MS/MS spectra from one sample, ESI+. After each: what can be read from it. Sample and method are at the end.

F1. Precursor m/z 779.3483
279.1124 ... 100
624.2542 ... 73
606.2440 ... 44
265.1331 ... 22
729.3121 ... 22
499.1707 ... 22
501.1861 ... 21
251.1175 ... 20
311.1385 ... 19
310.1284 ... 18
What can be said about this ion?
No annotation. Energy setting: 27.5.

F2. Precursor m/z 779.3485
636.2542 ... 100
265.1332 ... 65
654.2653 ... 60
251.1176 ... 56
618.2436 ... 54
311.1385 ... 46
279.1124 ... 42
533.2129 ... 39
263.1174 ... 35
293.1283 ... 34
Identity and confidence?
No confident match or formula. Energy setting: 27.5.

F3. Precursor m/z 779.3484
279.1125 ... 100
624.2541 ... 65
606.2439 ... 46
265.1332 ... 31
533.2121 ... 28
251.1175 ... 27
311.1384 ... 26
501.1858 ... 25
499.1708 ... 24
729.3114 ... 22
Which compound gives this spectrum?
Unknown. Energy setting: 27.5.

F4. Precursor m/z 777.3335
279.1124 ... 100 C17H15N2O2+
622.2390 ... 98 C32H36N3O10+
483.1756 ... 41 C25H27N2O8+
481.1599 ... 34 C25H25N2O8+
745.3069 ... 33 C39H45N4O11+
251.1177 ... 24 C16H15N2O+
265.1332 ... 22 C17H17N2O+
297.1230 ... 22 C17H17N2O3+
604.2281 ... 22 C32H34N3O9+
654.2650 ... 22 C33H40N3O11+
Annotation?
C40H49N4O12+; most likely C40H48N4O12 as [M+H]+. No structure assigned. Confidence 0.81. Energy setting: 27.5.

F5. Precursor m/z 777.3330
279.1124 ... 100 C17H15N2O2+
622.2388 ... 93 C32H36N3O10+
483.1757 ... 40 C25H27N2O8+
481.1599 ... 31 C25H25N2O8+
654.2650 ... 23 C33H40N3O11+
745.3071 ... 22 C39H45N4O11+
339.1337 ... 21 C19H19N2O4+
265.1331 ... 21 C17H17N2O+
251.1177 ... 20 C16H15N2O+
263.1176 ... 18 C17H15N2O+
What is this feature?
C40H49N4O12+; most likely C40H48N4O12 as [M+H]+. No structure assigned. Confidence 0.82. Energy setting: 27.5.

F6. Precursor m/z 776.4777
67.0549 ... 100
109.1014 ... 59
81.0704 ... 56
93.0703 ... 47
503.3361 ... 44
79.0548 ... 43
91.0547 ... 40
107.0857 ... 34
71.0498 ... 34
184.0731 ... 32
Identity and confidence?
Small ions: 109.1014 C8H13+, 107.0857 C8H11+, 93.0703 C7H9+, 91.0547 C7H7+, 81.0704 C6H9+, 79.0548 C6H7+. Possible markers: 91.0547 (benzyl or tropylium). Energy setting: 27.5.

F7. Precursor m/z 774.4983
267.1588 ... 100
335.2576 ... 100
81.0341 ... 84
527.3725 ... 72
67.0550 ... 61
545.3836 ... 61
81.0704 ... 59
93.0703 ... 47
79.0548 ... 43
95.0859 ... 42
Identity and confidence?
Small ions: 95.0859 C7H11+, 93.0703 C7H9+, 81.0704 C6H9+, 81.0341 C5H5O+, 79.0548 C6H7+. Energy setting: 27.5.

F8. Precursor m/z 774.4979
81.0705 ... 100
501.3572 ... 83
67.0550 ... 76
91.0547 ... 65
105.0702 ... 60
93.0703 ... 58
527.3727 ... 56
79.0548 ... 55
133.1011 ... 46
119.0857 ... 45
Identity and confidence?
Small ions: 133.1011 C10H13+, 119.0857 C9H11+, 105.0702 C8H9+, 93.0703 C7H9+, 91.0547 C7H7+, 81.0705 C6H9+, 79.0548 C6H7+. Possible markers: 91.0547 (benzyl or tropylium). Energy setting: 27.5.

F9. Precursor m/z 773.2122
303.0493 ... 100 C15H11O7+
465.1020 ... 28 C21H21O12+
85.0289 ... 12 C4H5O2+
71.0498 ... 8 C4H7O+
229.0493 ... 3
129.0546 ... 3
137.0231 ... 2
304.0527 ... 2
153.0179 ... 2
257.0440 ... 2
Identity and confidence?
C33H41O21+; most likely C33H40O21 as [M+H]+. No structure assigned. Confidence 1.00. Energy setting: 27.5.
Chance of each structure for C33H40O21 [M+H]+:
CC1OC(OC2C(Oc3c(-c4ccc(O)c(O)c4)oc4cc(OC5OC(CO)C(O)C(O)C5O)cc(O)c4c3=O)OC(CO)C(O)C2O)C(O)C(O)C1O 8%
CC1OC(OCC2OC(Oc3c(-c4ccc(O)cc4)oc4cc(O)c(OC5OC(CO)C(O)C(O)C5O)c(O)c4c3=O)C(O)C(O)C2O)C(O)C(O)C1O 4%
CC1OC(OCC2OC(Oc3cc(O)c4c(=O)c(OC5OC(CO)C(O)C(O)C5O)c(-c5ccc(O)c(O)c5)oc4c3)C(O)C(O)C2O)C(O)C(O)C1O 3%
something else 85%

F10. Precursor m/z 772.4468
253.1432 ... 100 C14H21O4+
575.3566 ... 83
81.0704 ... 74 C6H9+
91.0546 ... 72 C7H7+
133.1010 ... 64 C10H13+
67.0549 ... 61 C5H7+
291.1949 ... 58 C18H27O3+
105.0701 ... 55 C8H9+
211.1325 ... 54 C12H19O3+
81.0341 ... 53 C5H5O+
Best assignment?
C39H66NO14+; most likely C39H62O14 as [M+NH4]+. No structure assigned. Confidence 0.81. Energy setting: 27.5.

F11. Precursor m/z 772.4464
81.0704 ... 100 C6H9+
67.0549 ... 92 C5H7+
477.2841 ... 90 C27H41O7+
557.3464 ... 88
93.0703 ... 87 C7H9+
79.0548 ... 83 C6H7+
91.0546 ... 81 C7H7+
81.0340 ... 79 C5H5O+
575.3562 ... 72
291.1950 ... 68 C18H27O3+
Best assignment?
C39H66NO14+; most likely C39H62O14 as [M+NH4]+. No structure assigned. Confidence 0.81. Energy setting: 27.5.

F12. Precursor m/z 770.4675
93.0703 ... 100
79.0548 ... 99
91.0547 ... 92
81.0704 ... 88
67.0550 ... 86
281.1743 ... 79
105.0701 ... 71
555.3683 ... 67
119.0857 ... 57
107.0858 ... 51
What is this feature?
Small ions: 119.0857 C9H11+, 107.0858 C8H11+, 105.0701 C8H9+, 93.0703 C7H9+, 91.0547 C7H7+, 81.0704 C6H9+, 79.0548 C6H7+. Possible markers: 91.0547 (benzyl or tropylium). Energy setting: 27.5.

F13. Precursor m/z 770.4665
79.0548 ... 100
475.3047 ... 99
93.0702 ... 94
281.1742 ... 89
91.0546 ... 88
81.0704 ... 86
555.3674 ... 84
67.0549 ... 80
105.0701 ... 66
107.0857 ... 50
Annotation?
Small ions: 107.0857 C8H11+, 105.0701 C8H9+, 93.0702 C7H9+, 91.0546 C7H7+, 81.0704 C6H9+, 79.0548 C6H7+. Possible markers: 91.0546 (benzyl or tropylium). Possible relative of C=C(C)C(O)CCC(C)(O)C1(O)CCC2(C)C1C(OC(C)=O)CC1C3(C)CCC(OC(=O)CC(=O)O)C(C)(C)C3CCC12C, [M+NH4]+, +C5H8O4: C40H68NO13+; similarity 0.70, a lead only. Energy setting: 27.5.

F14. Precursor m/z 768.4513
571.3623 ... 100 C34H51O7+
253.1431 ... 89 C14H21O4+
91.0547 ... 81 C7H7+
93.0703 ... 75 C7H9+
79.0548 ... 74 C6H7+
81.0704 ... 69 C6H9+
67.0549 ... 67 C5H7+
105.0702 ... 64 C8H9+
133.1011 ... 60 C10H13+
281.1743 ... 57 C16H25O4+
Best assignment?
C40H66NO13+; most likely C40H62O13 as [M+NH4]+. No structure assigned. Confidence 0.76. Energy setting: 27.5.

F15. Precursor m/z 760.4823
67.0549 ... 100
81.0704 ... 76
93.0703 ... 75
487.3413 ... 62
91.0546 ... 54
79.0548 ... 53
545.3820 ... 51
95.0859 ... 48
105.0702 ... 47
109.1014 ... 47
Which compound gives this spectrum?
Small ions: 109.1014 C8H13+, 105.0702 C8H9+, 95.0859 C7H11+, 93.0703 C7H9+, 91.0546 C7H7+, 81.0704 C6H9+, 79.0548 C6H7+. Possible markers: 91.0546 (benzyl or tropylium). Energy setting: 27.5.

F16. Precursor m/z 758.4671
463.3048 ... 100 C27H43O6+
81.0704 ... 92 C6H9+
269.1743 ... 87 C15H25O4+
67.0549 ... 70 C5H7+
93.0703 ... 65 C7H9+
79.0548 ... 49 C6H7+
543.3673 ... 48
107.0857 ... 44 C8H11+
91.0547 ... 37 C7H7+
95.0859 ... 31 C7H11+
Which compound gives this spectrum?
Ion formula probably C39H68NO13+. Confidence 0.59. Energy setting: 27.5.

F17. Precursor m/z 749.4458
85.0289 ... 100 C4H5O2+
71.0498 ... 63 C4H7O+
109.1013 ... 34 C8H13+
129.0545 ... 26 C6H9O3+
81.0704 ... 19 C6H9+
95.0859 ... 18 C7H11+
107.0857 ... 17 C8H11+
119.0856 ... 16 C9H11+
471.3465 ... 16 C30H47O4+
105.0701 ... 16 C8H9+
What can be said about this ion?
C41H65O12+; most likely C41H64O12 as [M+H]+. No structure assigned. Confidence 0.79. Energy setting: 27.5.

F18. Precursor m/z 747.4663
85.0289 ... 100 C4H5O2+
107.0857 ... 77 C8H11+
149.0959 ... 73 C10H13O+
71.0498 ... 59 C4H7O+
747.4604 ... 41 precursor
121.0648 ... 34 C8H9O+
129.0545 ... 30 C6H9O3+
109.0649 ... 26 C7H9O+
91.0546 ... 25 C7H7+
109.1013 ... 23 C8H13+
Identity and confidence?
C42H67O11+; most likely C42H66O11 as [M+H]+. No structure assigned. Confidence 0.80. Energy setting: 27.5.

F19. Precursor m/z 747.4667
85.0290 ... 100 C4H5O2+
149.0960 ... 78 C10H13O+
107.0858 ... 74 C8H11+
71.0498 ... 61 C4H7O+
747.4669 ... 50 precursor
121.0649 ... 39 C8H9O+
129.0546 ... 31 C6H9O3+
109.0650 ... 28 C7H9O+
91.0547 ... 23 C7H7+
109.1014 ... 23 C8H13+
Identity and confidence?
C42H67O11+; most likely C42H66O11 as [M+H]+. No structure assigned. Confidence 0.80. Energy setting: 27.5.

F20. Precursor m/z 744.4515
255.1587 ... 100 C14H23O4+
449.2892 ... 83 C26H41O6+
93.0703 ... 82 C7H9+
67.0549 ... 79 C5H7+
529.3521 ... 74
79.0548 ... 74 C6H7+
135.1167 ... 62 C10H15+
107.0857 ... 60 C8H11+
81.0704 ... 59 C6H9+
91.0546 ... 41 C7H7+
Best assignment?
Ion formula probably C38H66NO13+. Confidence 0.56. Energy setting: 27.5.

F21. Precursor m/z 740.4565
335.2575 ... 100 C21H35O3+
543.3674 ... 81 C33H51O6+
283.1537 ... 51 C15H23O5+
227.1275 ... 47 C12H19O4+
95.0859 ... 43 C7H11+
163.1116 ... 42 C11H15O+
93.0703 ... 41 C7H9+
67.0549 ... 38 C5H7+
81.0704 ... 37 C6H9+
135.1167 ... 37 C10H15+
Identity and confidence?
Ion formula probably C39H66NO12+. Confidence 0.64. Energy setting: 27.5.

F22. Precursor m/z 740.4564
283.1536 ... 100 C15H23O5+
335.2575 ... 73 C21H35O3+
543.3674 ... 51 C33H51O6+
81.0704 ... 45 C6H9+
67.0549 ... 44 C5H7+
93.0703 ... 42 C7H9+
79.0548 ... 34 C6H7+
95.0859 ... 28 C7H11+
107.0857 ... 26 C8H11+
91.0546 ... 20 C7H7+
Identity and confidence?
Ion formula probably C39H66NO12+. Confidence 0.64. Energy setting: 27.5.

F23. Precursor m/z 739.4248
81.0704 ... 100 C6H9+
67.0549 ... 87 C5H7+
81.0340 ... 87 C5H5O+
79.0548 ... 86 C6H7+
105.0701 ... 85 C8H9+
275.2001 ... 83 C18H27O2+
91.0546 ... 83 C7H7+
211.1324 ... 73 C12H19O3+
93.0703 ... 69 C7H9+
559.3621 ... 69 C33H51O7+
Which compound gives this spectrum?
Ion formula probably C39H63O13+. Confidence 0.55. Energy setting: 27.5.

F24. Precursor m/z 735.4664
85.0289 ... 100 C4H5O2+
71.0498 ... 61 C4H7O+
129.0546 ... 36 C6H9O3+
439.3566 ... 34 C30H47O2+
97.0287 ... 18 C5H5O2+
109.1013 ... 17 C8H13+
107.0857 ... 17 C8H11+
75.0447 ... 16 C3H7O2+
83.0497 ... 16 C5H7O+
69.0342 ... 16 C4H5O+
Annotation?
[M+H]+ of C41H66O11; a weak lead is C=C(C)C1CCC2(C(=O)O)CCC3(C)C(CCC4C5(C)CCC(OC6OCC(O)C(O)C6OC6OC(C)C(O)C(O)C6O)C(C)(C)C5CCC43C)C12 or something close to it. Confidence 0.50. Energy setting: 27.5.

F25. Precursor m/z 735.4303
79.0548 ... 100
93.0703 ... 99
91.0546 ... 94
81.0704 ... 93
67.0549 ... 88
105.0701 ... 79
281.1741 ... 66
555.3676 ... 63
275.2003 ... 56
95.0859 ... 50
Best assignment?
Losses from the precursor: C6H12O6 to 555.3676. Formula candidates: C40H63O12+ (score 0.71, explains 84%). Top candidate: [M+H]+ of C40H62O12. Under C40H63O12+: fragment formulas: 555.3676 C34H51O6+, 281.1741 C16H25O4+, 275.2003 C18H27O2+, 105.0701 C8H9+, 95.0859 C7H11+, 93.0703 C7H9+, 91.0546 C7H7+, 81.0704 C6H9+, 79.0548 C6H7+, 67.0549 C5H7+. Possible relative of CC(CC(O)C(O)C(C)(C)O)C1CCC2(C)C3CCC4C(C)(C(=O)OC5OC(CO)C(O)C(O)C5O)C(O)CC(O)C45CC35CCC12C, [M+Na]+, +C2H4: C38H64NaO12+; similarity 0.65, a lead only. Energy setting: 27.5.

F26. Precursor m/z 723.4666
81.0704 ... 100 C6H9+
67.0549 ... 76 C5H7+
93.0703 ... 45 C7H9+
79.0548 ... 41 C6H7+
561.4147 ... 40 C34H57O6+
91.0546 ... 39 C7H7+
95.0860 ... 35 C7H11+
503.3727 ... 34 C31H51O5+
107.0858 ... 27 C8H11+
71.0498 ... 25 C4H7O+
Identity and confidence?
Ion formula probably C40H67O11+. Confidence 0.56. Energy setting: 27.5.

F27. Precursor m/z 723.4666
81.0705 ... 100 C6H9+
67.0549 ... 75 C5H7+
561.4146 ... 43 C34H57O6+
93.0703 ... 43 C7H9+
79.0548 ... 40 C6H7+
91.0547 ... 35 C7H7+
503.3731 ... 35 C31H51O5+
95.0860 ... 32 C7H11+
107.0858 ... 27 C8H11+
81.0341 ... 23 C5H5O+
Annotation?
Ion formula probably C40H67O11+. Confidence 0.56. Energy setting: 27.5.

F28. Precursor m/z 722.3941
475.2686 ... 100
267.1587 ... 90 C15H23O4+
283.1536 ... 57 C15H23O5+
227.1274 ... 45 C12H19O4+
81.0340 ... 43 C5H5O+
163.1115 ... 42 C11H15O+
135.1167 ... 31 C10H15+
93.0703 ... 20 C7H9+
95.0859 ... 19 C7H11+
145.1010 ... 18 C11H13+
What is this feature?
Ion formula probably C34H60NO15+. Confidence 0.63. Energy setting: 27.5.

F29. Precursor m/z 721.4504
81.0704 ... 100 C6H9+
67.0549 ... 83 C5H7+
91.0546 ... 63 C7H7+
79.0548 ... 57 C6H7+
93.0703 ... 55 C7H9+
105.0701 ... 48 C8H9+
503.3722 ... 44 C31H51O5+
81.0340 ... 41 C5H5O+
95.0859 ... 41 C7H11+
527.3725 ... 40 C33H51O5+
Which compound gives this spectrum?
Ion formula probably C40H65O11+. Confidence 0.56. Energy setting: 27.5.

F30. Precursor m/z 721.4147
541.3524 ... 100 C33H49O6+
81.0341 ... 92 C5H5O+
67.0550 ... 81 C5H7+
81.0705 ... 80 C6H9+
79.0549 ... 70 C6H7+
93.0704 ... 69 C7H9+
91.0547 ... 66 C7H7+
559.3623 ... 65 C33H51O7+
105.0703 ... 64 C8H9+
95.0496 ... 54 C6H7O+
What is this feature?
C39H61O12+; most likely C39H60O12 as [M+H]+. No structure assigned. Confidence 0.75. Energy setting: 27.5.

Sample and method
Species named by the depositors: Ziziphus jujuba
Instrument: Q Exactive
Title: Reference metabolome of Ziziphus jujuba, several tissues, redundant spectra removed
